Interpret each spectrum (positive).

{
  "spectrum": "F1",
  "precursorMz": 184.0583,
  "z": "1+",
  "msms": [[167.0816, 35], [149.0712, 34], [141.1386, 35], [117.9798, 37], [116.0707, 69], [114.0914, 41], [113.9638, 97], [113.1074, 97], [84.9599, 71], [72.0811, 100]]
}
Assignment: Tentative composition C6H11NNaO4+. Much of the strong signal is not assigned to this ion. Elutes at 4.9 min.

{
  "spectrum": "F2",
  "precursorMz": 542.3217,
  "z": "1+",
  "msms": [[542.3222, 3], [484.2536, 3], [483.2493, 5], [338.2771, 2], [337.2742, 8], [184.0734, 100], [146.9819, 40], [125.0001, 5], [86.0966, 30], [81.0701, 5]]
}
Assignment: Tentative composition C26H50NNaO7P+. Likely class: Glycerophospholipids. Elutes at 4.8 min.
Assigned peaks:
  542.3222 C26H50NNaO7P+ precursor
  483.2493 C23H41NaO7P+ loss of C3H9N
  337.2742 C21H37O3+
  146.9819 C2H5NaO4P+
  86.0966 C5H12N+
  81.0701 C6H9+

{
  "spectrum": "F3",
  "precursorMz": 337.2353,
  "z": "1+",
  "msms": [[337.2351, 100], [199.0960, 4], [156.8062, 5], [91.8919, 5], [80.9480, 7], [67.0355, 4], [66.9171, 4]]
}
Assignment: Tentative composition C18H34NaO4+. This scan alone may not settle the call. Elutes at 4.6 min.

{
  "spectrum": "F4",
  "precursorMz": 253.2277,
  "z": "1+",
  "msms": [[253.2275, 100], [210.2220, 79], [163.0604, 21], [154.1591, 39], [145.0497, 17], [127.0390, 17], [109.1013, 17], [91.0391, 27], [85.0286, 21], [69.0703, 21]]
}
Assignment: Mass differences fit HNCO to 210.2220. Low-mass fragments fit 154.1591 C10H20N+, 109.1013 C8H13+, 69.0703 C5H9+. No confident formula. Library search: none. Elutes at 5.0 min.

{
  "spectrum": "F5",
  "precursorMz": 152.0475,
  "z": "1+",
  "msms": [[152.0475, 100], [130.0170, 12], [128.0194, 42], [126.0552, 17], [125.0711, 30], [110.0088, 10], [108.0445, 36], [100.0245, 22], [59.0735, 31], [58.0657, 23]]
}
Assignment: Tentative composition C6H11KNO+. This ion alone may not settle the call. Elutes at 4.9 min.

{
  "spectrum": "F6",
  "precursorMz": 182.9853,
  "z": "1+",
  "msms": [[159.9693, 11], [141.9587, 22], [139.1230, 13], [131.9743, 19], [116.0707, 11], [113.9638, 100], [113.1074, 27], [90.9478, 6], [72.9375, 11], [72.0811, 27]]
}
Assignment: Likely inorganic or metal-containing ion. Elutes at 4.7 min.

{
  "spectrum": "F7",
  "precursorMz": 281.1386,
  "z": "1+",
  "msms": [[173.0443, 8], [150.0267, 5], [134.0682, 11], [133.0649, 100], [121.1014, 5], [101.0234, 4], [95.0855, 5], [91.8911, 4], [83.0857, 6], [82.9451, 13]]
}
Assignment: C15H21O5+; most likely C15H20O5 as [M+H]+. No structure assigned. Elutes at 5.0 min.
Assigned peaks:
  173.0443 C7H9O5+ loss of C8H12
  133.0649 C9H9O+ loss of C6H12O4
  121.1014 C9H13+ loss of C6H8O5
  101.0234 C4H5O3+ loss of C11H16O2
  95.0855 C7H11+ loss of C8H10O5
  83.0857 C6H11+ loss of C9H10O5

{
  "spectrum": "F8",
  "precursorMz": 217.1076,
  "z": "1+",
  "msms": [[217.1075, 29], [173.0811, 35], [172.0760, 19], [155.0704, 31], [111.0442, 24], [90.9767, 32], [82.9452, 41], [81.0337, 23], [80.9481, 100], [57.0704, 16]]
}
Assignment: Tentative composition C10H17O5+. This spectrum alone may not be enough to confirm it. Much of the strong signal is not assigned to this ion. Elutes at 4.8 min.

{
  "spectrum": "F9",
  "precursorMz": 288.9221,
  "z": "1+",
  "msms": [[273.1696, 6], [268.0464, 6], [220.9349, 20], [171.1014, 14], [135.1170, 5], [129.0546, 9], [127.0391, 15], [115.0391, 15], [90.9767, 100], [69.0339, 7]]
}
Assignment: Likely inorganic or metal-containing ion. Elutes at 4.8 min.

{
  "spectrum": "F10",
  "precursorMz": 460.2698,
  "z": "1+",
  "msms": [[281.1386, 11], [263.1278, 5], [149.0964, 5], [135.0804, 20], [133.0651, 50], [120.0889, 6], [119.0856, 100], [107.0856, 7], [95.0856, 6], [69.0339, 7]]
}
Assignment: C26H38NO6+; most likely C26H34O6 as [M+NH4]+. No structure assigned. Elutes at 5.0 min.
Assigned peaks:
  281.1386 C15H21O5+ loss of C11H17NO
  263.1278 C15H19O4+ loss of C11H19NO2
  149.0964 C10H13O+
  135.0804 C9H11O+
  133.0651 C9H9O+
  119.0856 C9H11+
  107.0856 C8H11+
  95.0856 C7H11+
  69.0339 C4H5O+

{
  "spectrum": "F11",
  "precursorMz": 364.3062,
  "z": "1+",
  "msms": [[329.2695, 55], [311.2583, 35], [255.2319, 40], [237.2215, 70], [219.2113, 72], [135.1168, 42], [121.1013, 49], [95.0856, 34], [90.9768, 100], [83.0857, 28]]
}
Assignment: Ion formula C19H42NO5+; adduct and structure open. Likely class: Fatty Acyls. Elutes at 4.9 min.
Assigned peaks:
  329.2695 C19H37O4+ loss of H2O + NH3
  311.2583 C19H35O3+ loss of 2 H2O + NH3
  255.2319 C16H31O2+ loss of C3H11NO3
  237.2215 C16H29O+ loss of C3H13NO4
  219.2113 C16H27+ loss of C3H15NO5
  135.1168 C10H15+
  121.1013 C9H13+
  95.0856 C7H11+
  83.0857 C6H11+

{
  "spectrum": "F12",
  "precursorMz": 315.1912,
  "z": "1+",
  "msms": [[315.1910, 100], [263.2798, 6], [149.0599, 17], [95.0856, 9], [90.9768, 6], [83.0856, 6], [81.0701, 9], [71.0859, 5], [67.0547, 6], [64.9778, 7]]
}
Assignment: Low-mass fragments fit 95.0856 C7H11+, 83.0856 C6H11+, 81.0701 C6H9+, 71.0859 C5H11+, 67.0547 C5H7+. Candidate ion formulas, none certain: C15H27N2O5+ (59% of fragment height). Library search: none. Elutes at 4.9 min.

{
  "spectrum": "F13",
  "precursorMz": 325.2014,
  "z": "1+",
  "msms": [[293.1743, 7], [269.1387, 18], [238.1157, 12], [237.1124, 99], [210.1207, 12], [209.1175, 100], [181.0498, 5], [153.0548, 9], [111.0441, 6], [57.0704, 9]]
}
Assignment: C18H29O5+; most likely C18H28O5 as [M+H]+. No structure assigned. Elutes at 5.0 min.
Assigned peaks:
  293.1743 C17H25O4+ loss of CH4O
  269.1387 C14H21O5+ loss of C4H8
  237.1124 C13H17O4+ loss of C5H12O
  209.1175 C12H17O3+ loss of C6H12O2
  181.0498 C9H9O4+ loss of C9H20O
  153.0548 C8H9O3+ loss of C10H20O2
  111.0441 C6H7O2+
  57.0704 C4H9+

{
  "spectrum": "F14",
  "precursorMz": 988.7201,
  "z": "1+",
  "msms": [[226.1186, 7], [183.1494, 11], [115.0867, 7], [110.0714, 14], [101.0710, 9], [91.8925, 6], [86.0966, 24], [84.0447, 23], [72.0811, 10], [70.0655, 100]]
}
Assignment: Low-mass fragments fit 115.0867 C5H11N2O+, 110.0714 C5H8N3+, 101.0710 C4H9N2O+, 86.0966 C5H12N+, 84.0447 C4H6NO+, 72.0811 C4H10N+, 70.0655 C4H8N+. No confident formula. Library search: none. Elutes at 4.7 min.

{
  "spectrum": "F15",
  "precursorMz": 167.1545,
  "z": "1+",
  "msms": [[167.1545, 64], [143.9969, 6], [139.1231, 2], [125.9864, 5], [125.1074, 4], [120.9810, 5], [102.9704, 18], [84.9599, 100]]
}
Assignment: Tentative composition C10H19N2+. May be an in-source fragment. Much of the strong signal is not assigned to this ion. Elutes at 4.9 min.

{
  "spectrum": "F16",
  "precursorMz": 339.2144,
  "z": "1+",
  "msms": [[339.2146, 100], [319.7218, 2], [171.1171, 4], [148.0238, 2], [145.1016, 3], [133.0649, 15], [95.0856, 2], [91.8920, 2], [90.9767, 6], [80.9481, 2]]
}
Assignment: Tentative composition C17H32NaO5+. Elutes at 4.8 min.
Assigned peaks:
  339.2146 C17H32NaO5+ precursor
  171.1171 C13H15+ loss of C4H17NaO5
  145.1016 C11H13+ loss of C6H19NaO5
  133.0649 C9H9O+
  95.0856 C7H11+

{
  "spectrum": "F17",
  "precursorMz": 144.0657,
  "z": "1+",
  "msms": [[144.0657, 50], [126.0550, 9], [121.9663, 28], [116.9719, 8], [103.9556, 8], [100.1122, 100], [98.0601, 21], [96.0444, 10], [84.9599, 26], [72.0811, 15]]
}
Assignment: Ion formula C6H10NO3+; adduct and structure open. This ion alone may not settle the call. Much of the strong signal is not assigned to this ion. Elutes at 5.1 min.

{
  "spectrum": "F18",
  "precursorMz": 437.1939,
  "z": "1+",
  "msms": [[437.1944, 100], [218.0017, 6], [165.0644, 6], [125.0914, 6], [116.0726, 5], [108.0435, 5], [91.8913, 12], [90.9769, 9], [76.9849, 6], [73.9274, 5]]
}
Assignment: Ion formula C24H30NaO6+; adduct and structure open. This scan alone may not settle the call. Elutes at 4.8 min.

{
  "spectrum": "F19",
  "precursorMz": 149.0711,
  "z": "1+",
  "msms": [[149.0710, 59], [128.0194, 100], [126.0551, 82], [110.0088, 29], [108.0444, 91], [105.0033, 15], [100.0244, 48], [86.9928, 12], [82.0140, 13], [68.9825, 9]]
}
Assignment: Tentative composition C8H9N2O+. Much of the strong signal is not assigned to this ion. Elutes at 4.5 min.

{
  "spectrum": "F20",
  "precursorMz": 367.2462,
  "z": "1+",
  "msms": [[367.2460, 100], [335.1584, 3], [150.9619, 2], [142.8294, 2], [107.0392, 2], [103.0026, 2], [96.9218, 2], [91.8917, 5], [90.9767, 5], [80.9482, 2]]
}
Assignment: Ion formula C19H36NaO5+; adduct and structure open. This ion alone may not settle the call. Elutes at 5.0 min.

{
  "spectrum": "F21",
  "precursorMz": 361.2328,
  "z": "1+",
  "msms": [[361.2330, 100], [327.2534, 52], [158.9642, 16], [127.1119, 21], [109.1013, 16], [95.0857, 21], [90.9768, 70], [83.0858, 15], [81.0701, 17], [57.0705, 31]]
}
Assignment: Low-mass fragments fit 127.1119 C8H15O+, 109.1013 C8H13+, 95.0857 C7H11+, 83.0858 C6H11+, 81.0701 C6H9+. No confident formula. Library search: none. Elutes at 4.9 min.

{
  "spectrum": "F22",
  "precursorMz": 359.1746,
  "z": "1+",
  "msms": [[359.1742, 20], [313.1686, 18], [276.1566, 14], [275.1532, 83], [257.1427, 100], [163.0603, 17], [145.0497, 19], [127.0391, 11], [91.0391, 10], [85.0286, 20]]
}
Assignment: Mass differences fit CH2O2 to 313.1686. Low-mass fragments fit 145.0497 C6H9O4+, 127.0391 C6H7O3+, 91.0391 C3H7O3+, 85.0286 C4H5O2+. Candidate ion formulas, none certain: C14H33O6P2+ (76% of fragment height). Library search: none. Elutes at 5.1 min.

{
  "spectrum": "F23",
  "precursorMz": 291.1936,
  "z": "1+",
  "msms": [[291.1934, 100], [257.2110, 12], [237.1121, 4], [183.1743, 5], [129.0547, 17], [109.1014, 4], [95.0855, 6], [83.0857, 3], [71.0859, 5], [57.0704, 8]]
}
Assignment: C16H28NaO3+; most likely C16H28O3 as [M+Na]+. No structure assigned. This ion alone may not settle the call. Elutes at 5.0 min.
Assigned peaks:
  291.1934 C16H28NaO3+ precursor
  183.1743 C12H23O+ loss of C4H5NaO2
  129.0547 C6H9O3+ loss of C10H19Na
  109.1014 C8H13+ loss of C8H15NaO3
  95.0855 C7H11+ loss of C9H17NaO3
  83.0857 C6H11+
  71.0859 C5H11+
  57.0704 C4H9+

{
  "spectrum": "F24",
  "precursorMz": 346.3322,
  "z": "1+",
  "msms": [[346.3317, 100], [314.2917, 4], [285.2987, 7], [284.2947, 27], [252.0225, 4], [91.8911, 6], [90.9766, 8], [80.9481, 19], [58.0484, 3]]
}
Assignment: Ion formula C20H44NO3+; adduct and structure open. This scan alone may not settle the call. Elutes at 4.6 min.

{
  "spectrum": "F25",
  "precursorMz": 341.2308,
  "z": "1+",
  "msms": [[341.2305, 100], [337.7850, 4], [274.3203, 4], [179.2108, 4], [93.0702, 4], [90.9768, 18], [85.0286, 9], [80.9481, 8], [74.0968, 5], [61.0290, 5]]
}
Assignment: Low-mass fragments fit 93.0702 C7H9+, 85.0286 C4H5O2+, 74.0968 C4H12N+. No confident formula. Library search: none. Elutes at 4.9 min.

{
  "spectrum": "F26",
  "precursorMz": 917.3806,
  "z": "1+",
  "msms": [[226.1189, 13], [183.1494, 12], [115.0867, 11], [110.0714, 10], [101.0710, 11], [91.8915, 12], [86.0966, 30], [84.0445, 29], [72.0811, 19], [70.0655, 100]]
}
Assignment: Low-mass fragments fit 115.0867 C5H11N2O+, 110.0714 C5H8N3+, 101.0710 C4H9N2O+, 86.0966 C5H12N+, 84.0445 C4H6NO+, 72.0811 C4H10N+, 70.0655 C4H8N+. No confident formula. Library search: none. Elutes at 4.8 min.

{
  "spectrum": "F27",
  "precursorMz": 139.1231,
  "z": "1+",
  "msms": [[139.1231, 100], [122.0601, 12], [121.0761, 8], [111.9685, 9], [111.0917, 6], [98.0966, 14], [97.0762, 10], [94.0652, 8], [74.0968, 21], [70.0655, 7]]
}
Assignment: Tentative composition C8H15N2+. Elutes at 4.7 min.
Assigned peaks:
  139.1231 C8H15N2+ precursor
  111.0917 C6H11N2+ loss of C2H4
  98.0966 C6H12N+ loss of C2H3N
  97.0762 C5H9N2+ loss of C3H6
  94.0652 C6H8N+ loss of C2H7N
  74.0968 C4H12N+ loss of C4H3N
  70.0655 C4H8N+ loss of C4H7N

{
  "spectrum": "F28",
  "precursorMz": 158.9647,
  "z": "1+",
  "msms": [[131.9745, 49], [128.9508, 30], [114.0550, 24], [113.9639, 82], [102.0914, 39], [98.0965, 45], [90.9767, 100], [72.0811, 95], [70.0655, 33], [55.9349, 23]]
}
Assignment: Likely inorganic or metal-containing ion. This scan alone may not settle the call. Elutes at 4.6 min.

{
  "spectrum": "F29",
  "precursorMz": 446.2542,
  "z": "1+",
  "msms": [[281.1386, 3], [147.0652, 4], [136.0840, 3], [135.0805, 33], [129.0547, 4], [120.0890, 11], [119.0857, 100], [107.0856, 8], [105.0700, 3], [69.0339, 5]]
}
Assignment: C25H36NO6+; most likely C25H32O6 as [M+NH4]+. No structure assigned. Elutes at 4.6 min.
Assigned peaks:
  135.0805 C9H11O+
  119.0857 C9H11+
  107.0856 C8H11+
  69.0339 C4H5O+
Structure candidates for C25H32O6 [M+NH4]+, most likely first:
  Cc1ccc(C2OC(C(O)CO)C3OC(c4ccc(C)c(C)c4)OC(C)C3O2)cc1C 0.13
  Cc1ccc(C2OC3COC(c4ccc(C(C)C)cc4)OC3C(C(O)CO)O2)cc1C 0.09
  Cc1ccc(C2OCC3OC(c4ccc(C(C)C)cc4)OC(C(O)CO)C3O2)cc1C 0.05
  something else 0.73

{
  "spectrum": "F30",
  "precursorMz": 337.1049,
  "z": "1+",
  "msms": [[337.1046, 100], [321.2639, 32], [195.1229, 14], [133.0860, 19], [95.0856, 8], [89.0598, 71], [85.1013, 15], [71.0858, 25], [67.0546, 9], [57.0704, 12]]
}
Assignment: [M+Na]+ of C18H18O5, probably Diethylene glycol dibenzoate, O=C(OCCOCCOC(=O)c1ccccc1)c1ccccc1. This ion alone may not settle the call. Elutes at 4.8 min.
Assigned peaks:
  337.1046 C18H18NaO5+ precursor
  95.0856 C7H11+
  85.1013 C6H13+
  71.0858 C5H11+
  67.0546 C5H7+
  57.0704 C4H9+

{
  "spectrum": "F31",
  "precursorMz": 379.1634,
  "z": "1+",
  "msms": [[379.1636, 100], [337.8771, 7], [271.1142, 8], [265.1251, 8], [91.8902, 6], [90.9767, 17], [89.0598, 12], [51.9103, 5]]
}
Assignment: Tentative composition C20H24N2NaO4+. This scan alone may not settle the call. Elutes at 5.0 min.

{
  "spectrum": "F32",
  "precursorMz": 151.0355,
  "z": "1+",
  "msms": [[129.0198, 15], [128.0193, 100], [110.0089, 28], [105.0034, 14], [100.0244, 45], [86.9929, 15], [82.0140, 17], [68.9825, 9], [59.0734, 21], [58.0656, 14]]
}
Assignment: Probably not a sample metabolite as such: magnesium adduct ion, MgC5H7N2O2+. This scan alone may not settle the call. Elutes at 4.9 min.

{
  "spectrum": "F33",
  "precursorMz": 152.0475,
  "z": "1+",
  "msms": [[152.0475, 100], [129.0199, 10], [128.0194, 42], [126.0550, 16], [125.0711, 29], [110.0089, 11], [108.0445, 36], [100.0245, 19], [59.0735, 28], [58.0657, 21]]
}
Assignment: Ion formula C6H11KNO+; adduct and structure open. This ion alone may not settle the call. Elutes at 4.5 min.

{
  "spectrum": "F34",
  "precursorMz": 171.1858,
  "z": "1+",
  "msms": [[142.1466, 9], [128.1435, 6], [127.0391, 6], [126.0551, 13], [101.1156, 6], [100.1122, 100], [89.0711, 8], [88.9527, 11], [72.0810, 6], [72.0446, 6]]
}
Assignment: C10H23N2+; most likely C10H22N2 as [M+H]+. No structure assigned. Elutes at 4.9 min.
Assigned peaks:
  128.1435 C8H18N+ loss of C2H5N
  100.1122 C6H14N+ loss of C4H9N
  72.0810 C4H10N+ loss of C6H13N

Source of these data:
Species: Homo sapiens
Acquired on: Q Exactive
This injection: material: human milk
Keywords: Human milk, Breastmilk
MassIVE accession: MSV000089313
